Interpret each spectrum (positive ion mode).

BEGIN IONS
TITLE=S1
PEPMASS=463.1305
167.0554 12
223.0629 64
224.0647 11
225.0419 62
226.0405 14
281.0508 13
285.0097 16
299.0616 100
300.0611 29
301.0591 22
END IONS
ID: Unassigned. tR 495 s.

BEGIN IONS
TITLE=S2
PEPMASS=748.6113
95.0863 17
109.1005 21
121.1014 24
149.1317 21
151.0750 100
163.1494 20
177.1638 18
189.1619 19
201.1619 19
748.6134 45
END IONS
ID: By mass alone: 149.1317 C11H17+, 121.1014 C9H13+, 109.1005 C8H13+, 95.0863 C7H11+. tR 667 s.

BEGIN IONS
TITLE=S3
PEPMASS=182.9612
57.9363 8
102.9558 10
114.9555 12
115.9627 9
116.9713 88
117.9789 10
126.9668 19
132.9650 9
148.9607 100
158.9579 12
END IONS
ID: Reads as inorganic or metal-containing ion. tR 792 s.

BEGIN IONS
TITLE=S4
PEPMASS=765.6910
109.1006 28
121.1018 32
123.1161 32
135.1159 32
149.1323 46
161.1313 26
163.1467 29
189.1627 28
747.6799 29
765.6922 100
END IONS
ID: Precursor loses H2O to 747.6799. By mass alone: 149.1323 C11H17+, 135.1159 C10H15+, 123.1161 C9H15+, 121.1018 C9H13+, 109.1006 C8H13+. tR 685 s.

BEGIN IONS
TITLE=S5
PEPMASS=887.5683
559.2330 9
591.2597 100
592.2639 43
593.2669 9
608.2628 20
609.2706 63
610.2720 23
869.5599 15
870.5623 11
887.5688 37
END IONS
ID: Ion formula probably C55H75N4O6+. The call may need more than this one scan. tR 685 s.
Peak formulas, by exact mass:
- 887.5688 C55H75N4O6+ (precursor)
- 870.5623 C55H74N4O5+•
- 869.5599 C55H73N4O5+ (loss of H2O)
- 609.2706 C35H37N4O6+
- 608.2628 C35H36N4O6+•
- 591.2597 C35H35N4O5+
- 559.2330 C34H31N4O4+
Possible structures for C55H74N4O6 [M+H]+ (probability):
- Bacteriochlorophyll B, CC=C1c2cc3[nH]c4c(c3C)C(=O)C(C(=O)OC)c4c3nc(cc4[nH]c(cc(n2)C1C)c(C(C)=O)c4C)C(C)C3CCC(=O)OCC=C(C)CCCC(C)CCCC(C)CCCC(C)C, p=0.12
- C=Cc1c2[nH]c(c1C)C=C1NC(=C3c4[nH]c(c(C)c4C(=O)C3C(=O)OC)C=c3[nH]c(c(C=O)c3CC)=C2)C(CCC(=O)OCC=C(C)CCCC(C)CCCC(C)CCCC(C)C)C1C, p=0.04
- something else, p=0.84

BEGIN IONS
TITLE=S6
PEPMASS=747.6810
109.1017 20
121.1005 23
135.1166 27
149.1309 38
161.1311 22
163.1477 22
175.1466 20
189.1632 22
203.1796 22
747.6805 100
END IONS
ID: By mass alone: 163.1477 C12H19+, 135.1166 C10H15+, 121.1005 C9H13+, 109.1017 C8H13+. Tentative formulas, best first: C55H87+ (score 0.21, explains 95%); C48H91O5+ (score 0.08, explains 95%). tR 685 s.

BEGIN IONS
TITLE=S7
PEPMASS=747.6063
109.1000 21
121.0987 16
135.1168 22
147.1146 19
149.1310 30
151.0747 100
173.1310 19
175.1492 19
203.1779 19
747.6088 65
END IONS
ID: By mass alone: 135.1168 C10H15+. tR 662 s.

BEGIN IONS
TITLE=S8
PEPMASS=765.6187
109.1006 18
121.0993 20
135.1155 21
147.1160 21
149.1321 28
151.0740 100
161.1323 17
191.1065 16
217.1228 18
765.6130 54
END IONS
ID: By mass alone: 161.1323 C12H17+, 149.1321 C11H17+, 147.1160 C11H15+, 109.1006 C8H13+. tR 665 s.

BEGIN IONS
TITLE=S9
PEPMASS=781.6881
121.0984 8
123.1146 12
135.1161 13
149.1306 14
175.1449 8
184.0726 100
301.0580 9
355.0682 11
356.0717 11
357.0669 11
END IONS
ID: By mass alone: 135.1161 C10H15+. tR 629 s.

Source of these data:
MS platform: maXis
Run type: blank
Method: C18 reverse phase UHPLC, maXis Impact HD, ESI positive, LC-MS/MS
Title: GFOP - Food - Italy - Italy plate1
